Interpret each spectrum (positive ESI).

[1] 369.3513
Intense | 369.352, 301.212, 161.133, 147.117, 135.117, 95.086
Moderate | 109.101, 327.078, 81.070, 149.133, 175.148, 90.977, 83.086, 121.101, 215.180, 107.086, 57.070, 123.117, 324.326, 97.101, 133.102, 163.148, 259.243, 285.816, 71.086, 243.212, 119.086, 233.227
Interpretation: Composition C27H45+; not identified further. Estimated probability 1.00. Observed at 22.5 min.
Assigned peaks: 369.352 C27H45+ precursor | 259.243 C19H31+ loss of C8H14 | 243.212 C18H27+ loss of C9H18 | 233.227 C17H29+ loss of C10H16 | 215.180 C16H23+ loss of C11H22 | 175.148 C13H19+ loss of C14H26 | 163.148 C12H19+ | 161.133 C12H17+ | 149.133 C11H17+ | 147.117 C11H15+ | 135.117 C10H15+ | 133.102 C10H13+ | 123.117 C9H15+ | 121.101 C9H13+ | 119.086 C9H11+ | 109.101 C8H13+ | 107.086 C8H11+ | 97.101 C7H13+ | 95.086 C7H11+ | 83.086 C6H11+ | 81.070 C6H9+ | 71.086 C5H11+ | 57.070 C4H9+

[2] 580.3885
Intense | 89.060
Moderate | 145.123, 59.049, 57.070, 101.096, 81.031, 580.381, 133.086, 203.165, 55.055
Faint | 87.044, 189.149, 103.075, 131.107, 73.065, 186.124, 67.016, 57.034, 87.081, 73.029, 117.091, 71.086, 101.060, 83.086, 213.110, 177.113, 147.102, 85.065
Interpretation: Small ions: 89.060 C4H9O2+, 87.044 C4H7O2+, 73.029 C3H5O2+, 71.086 C5H11+, 59.049 C3H7O+, 57.070 C4H9+, 57.034 C3H5O+, 55.055 C4H7+. Commonly read as 89.060 (polyethylene glycol unit), though other structures fit. Formula: undetermined. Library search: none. Observed at 20.3 min.

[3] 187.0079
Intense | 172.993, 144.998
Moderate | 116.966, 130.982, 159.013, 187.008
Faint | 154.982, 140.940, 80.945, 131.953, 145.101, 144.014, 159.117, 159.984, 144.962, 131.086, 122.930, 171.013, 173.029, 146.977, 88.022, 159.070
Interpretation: Mass differences fit CO to 159.013, C2H2O to 144.998. Formula: undetermined. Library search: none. Observed at 26.1 min.

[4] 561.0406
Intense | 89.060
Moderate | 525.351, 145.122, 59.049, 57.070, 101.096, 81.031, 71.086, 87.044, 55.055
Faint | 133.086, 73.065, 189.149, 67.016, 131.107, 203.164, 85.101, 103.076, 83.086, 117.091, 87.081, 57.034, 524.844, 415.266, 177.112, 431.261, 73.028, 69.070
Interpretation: Small ions: 89.060 C4H9O2+, 87.044 C4H7O2+, 85.101 C6H13+, 83.086 C6H11+, 71.086 C5H11+, 59.049 C3H7O+, 57.070 C4H9+, 55.055 C4H7+. Commonly read as 89.060 (polyethylene glycol unit), though other structures fit. Formula: undetermined. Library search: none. Observed at 20.2 min.

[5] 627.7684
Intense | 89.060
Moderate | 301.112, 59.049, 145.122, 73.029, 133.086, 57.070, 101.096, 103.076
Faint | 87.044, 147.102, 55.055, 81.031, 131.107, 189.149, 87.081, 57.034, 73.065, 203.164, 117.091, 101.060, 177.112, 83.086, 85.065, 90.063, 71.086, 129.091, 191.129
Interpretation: Small ions: 89.060 C4H9O2+, 87.044 C4H7O2+, 73.029 C3H5O2+, 59.049 C3H7O+, 57.070 C4H9+, 57.034 C3H5O+, 55.055 C4H7+. Commonly read as 89.060 (polyethylene glycol unit), though other structures fit. Formula: undetermined. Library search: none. Observed at 20.4 min.

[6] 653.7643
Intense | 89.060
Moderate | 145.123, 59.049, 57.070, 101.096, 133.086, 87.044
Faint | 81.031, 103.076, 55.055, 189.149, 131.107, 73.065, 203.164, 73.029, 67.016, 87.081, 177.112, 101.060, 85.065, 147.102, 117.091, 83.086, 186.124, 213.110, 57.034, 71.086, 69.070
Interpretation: Small ions: 89.060 C4H9O2+, 87.044 C4H7O2+, 73.029 C3H5O2+, 59.049 C3H7O+, 57.070 C4H9+, 55.055 C4H7+. Commonly read as 89.060 (polyethylene glycol unit), though other structures fit. Formula: undetermined. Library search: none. Observed at 20.1 min.

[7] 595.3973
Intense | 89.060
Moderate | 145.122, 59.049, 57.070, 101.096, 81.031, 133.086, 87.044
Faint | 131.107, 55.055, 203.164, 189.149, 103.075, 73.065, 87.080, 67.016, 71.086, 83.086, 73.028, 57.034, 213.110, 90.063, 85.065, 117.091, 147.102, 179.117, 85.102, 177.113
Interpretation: Small ions: 89.060 C4H9O2+, 87.044 C4H7O2+, 83.086 C6H11+, 71.086 C5H11+, 59.049 C3H7O+, 57.070 C4H9+, 55.055 C4H7+. Commonly read as 89.060 (polyethylene glycol unit), though other structures fit. Formula: undetermined. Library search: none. Observed at 20.3 min.

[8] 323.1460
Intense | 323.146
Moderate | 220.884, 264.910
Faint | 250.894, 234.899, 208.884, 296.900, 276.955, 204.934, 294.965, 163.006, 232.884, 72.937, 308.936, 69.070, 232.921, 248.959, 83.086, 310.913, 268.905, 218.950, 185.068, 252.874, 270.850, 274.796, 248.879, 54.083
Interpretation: Small ions: 83.086 C6H11+, 69.070 C5H9+. Formula: undetermined. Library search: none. Observed at 24.7 min.

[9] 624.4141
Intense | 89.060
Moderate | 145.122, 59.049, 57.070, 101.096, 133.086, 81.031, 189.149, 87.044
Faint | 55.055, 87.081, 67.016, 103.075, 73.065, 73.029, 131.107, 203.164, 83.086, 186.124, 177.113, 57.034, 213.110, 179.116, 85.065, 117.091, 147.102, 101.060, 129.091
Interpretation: Small ions: 89.060 C4H9O2+, 87.044 C4H7O2+, 83.086 C6H11+, 73.029 C3H5O2+, 59.049 C3H7O+, 57.070 C4H9+, 55.055 C4H7+. Commonly read as 89.060 (polyethylene glycol unit), though other structures fit. Formula: undetermined. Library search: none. Observed at 20.2 min.

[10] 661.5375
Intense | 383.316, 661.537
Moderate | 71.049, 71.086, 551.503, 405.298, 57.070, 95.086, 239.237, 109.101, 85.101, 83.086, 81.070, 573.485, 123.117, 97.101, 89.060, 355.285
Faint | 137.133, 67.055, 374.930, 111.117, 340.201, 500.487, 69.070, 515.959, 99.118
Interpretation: C39H74NaO6+; most likely C39H74O6 as [M+Na]+. No structure assigned. Estimated probability 0.99. Observed at 23.5 min.
Assigned peaks: 661.537 C39H74NaO6+ precursor | 405.298 C23H42NaO4+ | 239.237 C16H31O+ | 137.133 C10H17+ | 123.117 C9H15+ | 111.117 C8H15+ | 109.101 C8H13+ | 99.118 C7H15+ | 97.101 C7H13+ | 95.086 C7H11+ | 85.101 C6H13+ | 83.086 C6H11+ | 81.070 C6H9+ | 71.086 C5H11+ | 71.049 C4H7O+ | 69.070 C5H9+ | 67.055 C5H7+ | 57.070 C4H9+

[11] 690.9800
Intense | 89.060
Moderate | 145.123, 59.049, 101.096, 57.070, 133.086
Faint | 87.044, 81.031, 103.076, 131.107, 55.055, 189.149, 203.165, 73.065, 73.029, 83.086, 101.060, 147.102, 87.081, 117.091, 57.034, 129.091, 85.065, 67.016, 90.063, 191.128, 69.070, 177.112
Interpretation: Small ions: 89.060 C4H9O2+, 87.044 C4H7O2+, 83.086 C6H11+, 73.029 C3H5O2+, 59.049 C3H7O+, 57.070 C4H9+, 55.055 C4H7+. Commonly read as 89.060 (polyethylene glycol unit), though other structures fit. Formula: undetermined. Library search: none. Observed at 20.3 min.

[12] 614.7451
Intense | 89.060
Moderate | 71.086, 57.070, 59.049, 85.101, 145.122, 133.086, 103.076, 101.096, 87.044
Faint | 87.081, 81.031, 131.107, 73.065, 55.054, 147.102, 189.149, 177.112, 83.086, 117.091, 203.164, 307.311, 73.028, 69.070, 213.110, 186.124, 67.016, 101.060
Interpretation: Small ions: 89.060 C4H9O2+, 87.044 C4H7O2+, 85.101 C6H13+, 83.086 C6H11+, 71.086 C5H11+, 59.049 C3H7O+, 57.070 C4H9+, 55.054 C4H7+. Commonly read as 89.060 (polyethylene glycol unit), though other structures fit. Formula: undetermined. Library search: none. Observed at 20.4 min.

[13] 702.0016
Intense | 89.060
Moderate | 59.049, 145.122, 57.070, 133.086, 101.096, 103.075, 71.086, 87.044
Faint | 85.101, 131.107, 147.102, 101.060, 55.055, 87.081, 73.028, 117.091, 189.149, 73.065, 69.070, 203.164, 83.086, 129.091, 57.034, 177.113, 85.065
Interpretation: Small ions: 89.060 C4H9O2+, 87.044 C4H7O2+, 85.101 C6H13+, 73.028 C3H5O2+, 71.086 C5H11+, 59.049 C3H7O+, 57.070 C4H9+, 55.055 C4H7+. Commonly read as 89.060 (polyethylene glycol unit), though other structures fit. Formula: undetermined. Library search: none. Observed at 20.3 min.

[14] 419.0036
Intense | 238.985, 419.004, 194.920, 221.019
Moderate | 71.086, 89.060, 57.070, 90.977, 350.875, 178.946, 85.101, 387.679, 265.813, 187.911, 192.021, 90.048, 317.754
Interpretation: [M+Na]+ of C12H19Cl3O8; a weak lead is Sucralose, OCC1OC(OC2(CCl)OC(CCl)C(O)C2O)C(O)C(O)C1Cl or something close to it. Estimated probability 0.65. Observed at 20.5 min.
Assigned peaks: 419.004 C12H19Cl3NaO8+ precursor | 238.985 C6H10Cl2NaO4+ loss of C6H9ClO4 | 221.019 C6H11ClNaO5+ loss of C6H8Cl2O3 | 90.048 C7H6+• | 89.060 C4H9O2+ | 85.101 C6H13+ | 71.086 C5H11+ | 57.070 C4H9+
Chance of each structure for C12H19Cl3O8 [M+Na]+: Sucralose, OCC1OC(OC2(CCl)OC(CCl)C(O)C2O)C(O)C(O)C1Cl, p=0.43 | OC1C(CCl)OC(OC2(CCl)OC(CCl)C(O)C2O)C(O)C1O, p=0.11 | OCC1(OC2OC(CCl)C(Cl)C(O)C2O)OC(CCl)C(O)C1O, p=0.10 | OCC1OC(CCl)(OC2OC(CCl)C(Cl)C(O)C2O)C(O)C1O, p=0.05 | OCC1OC(OC2(CCl)OC(CO)C(Cl)C2O)C(O)C(O)C1Cl, p=0.05 | something else, p=0.26

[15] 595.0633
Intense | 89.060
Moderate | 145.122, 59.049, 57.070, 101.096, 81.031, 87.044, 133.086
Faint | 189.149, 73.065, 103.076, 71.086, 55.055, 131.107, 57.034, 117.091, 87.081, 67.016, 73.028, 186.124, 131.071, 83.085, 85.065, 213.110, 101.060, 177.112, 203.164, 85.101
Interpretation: Small ions: 89.060 C4H9O2+, 87.044 C4H7O2+, 73.028 C3H5O2+, 71.086 C5H11+, 59.049 C3H7O+, 57.070 C4H9+, 57.034 C3H5O+, 55.055 C4H7+. Commonly read as 89.060 (polyethylene glycol unit), though other structures fit. Formula: undetermined. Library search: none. Observed at 20.2 min.

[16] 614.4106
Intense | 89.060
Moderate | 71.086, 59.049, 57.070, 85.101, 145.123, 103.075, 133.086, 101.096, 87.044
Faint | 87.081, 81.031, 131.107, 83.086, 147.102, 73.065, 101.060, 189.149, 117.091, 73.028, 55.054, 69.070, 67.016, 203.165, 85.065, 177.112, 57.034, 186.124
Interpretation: Small ions: 89.060 C4H9O2+, 87.044 C4H7O2+, 85.101 C6H13+, 83.086 C6H11+, 71.086 C5H11+, 59.049 C3H7O+, 57.070 C4H9+. Commonly read as 89.060 (polyethylene glycol unit), though other structures fit. Formula: undetermined. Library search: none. Observed at 20.4 min.

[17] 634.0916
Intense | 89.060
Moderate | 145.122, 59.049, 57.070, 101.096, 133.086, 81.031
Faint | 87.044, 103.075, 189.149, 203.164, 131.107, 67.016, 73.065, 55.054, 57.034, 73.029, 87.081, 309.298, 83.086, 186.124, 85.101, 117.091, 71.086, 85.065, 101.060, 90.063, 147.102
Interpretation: Small ions: 89.060 C4H9O2+, 87.044 C4H7O2+, 85.101 C6H13+, 83.086 C6H11+, 73.029 C3H5O2+, 71.086 C5H11+, 59.049 C3H7O+, 57.070 C4H9+, 57.034 C3H5O+, 55.054 C4H7+. Commonly read as 89.060 (polyethylene glycol unit), though other structures fit. Formula: undetermined. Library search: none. Observed at 20.5 min.

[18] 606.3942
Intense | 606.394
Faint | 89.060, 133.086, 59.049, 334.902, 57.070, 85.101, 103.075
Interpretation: Small ions: 89.060 C4H9O2+, 85.101 C6H13+, 59.049 C3H7O+, 57.070 C4H9+. Commonly read as 89.060 (polyethylene glycol unit), though other structures fit. Formula: undetermined. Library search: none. Observed at 20.8 min.

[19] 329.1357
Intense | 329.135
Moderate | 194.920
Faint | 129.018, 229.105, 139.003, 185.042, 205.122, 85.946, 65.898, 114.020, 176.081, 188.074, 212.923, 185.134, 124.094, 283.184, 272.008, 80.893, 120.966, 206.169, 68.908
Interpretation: Tentative composition C17H22NaO5+. This scan alone may not settle the call. Observed at 23.2 min.

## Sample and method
Mass spectrometer: Q Exactive HF
Study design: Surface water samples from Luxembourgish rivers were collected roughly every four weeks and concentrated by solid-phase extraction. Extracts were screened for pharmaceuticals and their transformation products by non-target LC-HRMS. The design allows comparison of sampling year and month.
Setting: river, Luxembourg monitoring
Method: LC-HRMS Q Exactive HF, positive mode
Material: river surface water
Extract: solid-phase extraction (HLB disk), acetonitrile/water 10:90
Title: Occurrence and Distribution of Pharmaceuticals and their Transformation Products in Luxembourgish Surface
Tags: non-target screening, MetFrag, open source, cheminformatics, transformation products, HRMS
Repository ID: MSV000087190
